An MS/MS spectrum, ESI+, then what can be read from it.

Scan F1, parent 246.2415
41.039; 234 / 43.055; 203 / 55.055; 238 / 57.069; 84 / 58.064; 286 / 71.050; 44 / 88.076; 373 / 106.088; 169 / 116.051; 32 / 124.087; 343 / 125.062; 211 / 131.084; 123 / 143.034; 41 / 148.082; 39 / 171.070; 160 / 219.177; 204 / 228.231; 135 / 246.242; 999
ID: Fragment formulas: 88.076 C4H10NO+, 58.064 C3H8N+, 55.055 C4H7+, 41.039 C3H5+. The ion is C14H32NO2+. (p = 0.94).
Structure candidates, most likely first: Myristic acid, CCCCCCCCCCCCCC(=O)O as [M+NH4]+, p=30% | 2-(2-decoxyethoxy)ethanamine, CCCCCCCCCCOCCOCCN as [M+H]+, p=16% | none of these, p=54%

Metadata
Sample origin: Homo sapiens
Acquired on: 6545 Q-TOF LC/MS
Title: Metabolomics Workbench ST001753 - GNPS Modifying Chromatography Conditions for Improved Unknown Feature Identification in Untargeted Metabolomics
Keywords: GNPS
